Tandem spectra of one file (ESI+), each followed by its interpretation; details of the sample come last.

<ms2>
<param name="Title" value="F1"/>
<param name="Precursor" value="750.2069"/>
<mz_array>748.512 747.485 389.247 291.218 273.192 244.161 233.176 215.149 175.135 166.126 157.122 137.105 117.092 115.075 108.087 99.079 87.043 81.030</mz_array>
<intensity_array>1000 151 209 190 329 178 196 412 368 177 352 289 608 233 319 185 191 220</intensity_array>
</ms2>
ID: Fragments with one fitting formula: 87.043 C4H7O2+. No confident formula. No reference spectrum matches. Observed at 9.1 min.

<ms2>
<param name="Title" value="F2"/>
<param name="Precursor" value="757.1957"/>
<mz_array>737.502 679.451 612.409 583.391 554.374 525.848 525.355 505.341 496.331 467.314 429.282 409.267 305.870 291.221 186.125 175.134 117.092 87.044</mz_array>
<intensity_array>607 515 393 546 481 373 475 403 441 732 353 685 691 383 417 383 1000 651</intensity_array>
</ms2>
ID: Fragments with one fitting formula: 117.092 C6H13O2+, 87.044 C4H7O2+. No confident formula. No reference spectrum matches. Observed at 9.2 min.

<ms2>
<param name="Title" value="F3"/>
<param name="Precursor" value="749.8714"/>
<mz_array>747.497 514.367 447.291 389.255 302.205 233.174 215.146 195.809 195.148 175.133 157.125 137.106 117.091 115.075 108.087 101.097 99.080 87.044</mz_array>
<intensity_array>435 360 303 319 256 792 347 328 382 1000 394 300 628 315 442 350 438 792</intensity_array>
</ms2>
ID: Fragments with one fitting formula: 117.091 C6H13O2+, 87.044 C4H7O2+. No confident formula. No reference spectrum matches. Observed at 9.2 min.

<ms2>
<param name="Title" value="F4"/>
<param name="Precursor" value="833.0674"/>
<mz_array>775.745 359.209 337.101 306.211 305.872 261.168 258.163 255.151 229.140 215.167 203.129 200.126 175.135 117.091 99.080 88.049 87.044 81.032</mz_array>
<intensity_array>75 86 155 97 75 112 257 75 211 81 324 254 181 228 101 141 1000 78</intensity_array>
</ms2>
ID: Fragments with one fitting formula: 87.044 C4H7O2+. No confident formula. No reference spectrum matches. Observed at 9.2 min.

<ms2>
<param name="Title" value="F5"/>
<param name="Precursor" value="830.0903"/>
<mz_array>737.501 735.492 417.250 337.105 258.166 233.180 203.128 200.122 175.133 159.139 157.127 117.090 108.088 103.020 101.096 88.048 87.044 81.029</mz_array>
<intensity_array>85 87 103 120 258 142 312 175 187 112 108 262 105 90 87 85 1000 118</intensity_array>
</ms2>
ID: Fragments with one fitting formula: 159.139 C9H19O2+, 101.096 C6H13O+, 87.044 C4H7O2+. No confident formula. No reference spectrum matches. Observed at 9.2 min.

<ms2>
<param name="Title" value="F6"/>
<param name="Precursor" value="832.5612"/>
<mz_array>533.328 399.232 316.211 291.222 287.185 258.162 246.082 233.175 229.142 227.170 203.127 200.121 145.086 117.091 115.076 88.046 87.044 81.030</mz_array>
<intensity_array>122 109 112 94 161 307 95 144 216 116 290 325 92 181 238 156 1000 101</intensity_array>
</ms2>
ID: Fragments with one fitting formula: 115.076 C6H11O2+, 87.044 C4H7O2+. No confident formula. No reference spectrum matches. Observed at 9.2 min.

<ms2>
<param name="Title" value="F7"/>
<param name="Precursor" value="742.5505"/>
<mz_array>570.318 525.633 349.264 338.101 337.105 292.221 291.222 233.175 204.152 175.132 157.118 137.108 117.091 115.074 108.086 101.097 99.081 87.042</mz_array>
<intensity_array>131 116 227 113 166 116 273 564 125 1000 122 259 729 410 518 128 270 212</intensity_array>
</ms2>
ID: Fragments with one fitting formula: 137.108 C8H13N2+, 99.081 C6H11O+. No confident formula. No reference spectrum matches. Observed at 9.2 min.

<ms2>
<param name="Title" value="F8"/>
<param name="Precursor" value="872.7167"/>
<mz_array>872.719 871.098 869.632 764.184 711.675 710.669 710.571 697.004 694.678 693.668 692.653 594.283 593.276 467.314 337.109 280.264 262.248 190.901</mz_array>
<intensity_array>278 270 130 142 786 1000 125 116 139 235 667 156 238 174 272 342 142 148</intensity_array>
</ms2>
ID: C50H98NO10+; most likely C50H97NO10 as [M+H]+. No structure assigned. Confidence 0.75. Observed at 9.3 min.
Fragment ions: 280.264 = C18H34NO+; 467.314 = C30H43O4+; 692.653 = C44H86NO4+; 710.571 = C42H78O8+•; 710.669 = C44H88NO5+; 872.719 = C50H98NO10+ precursor

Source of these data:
Mass spectrometer: maXis
Run details: run type: blank
Project: Danone fermentation study
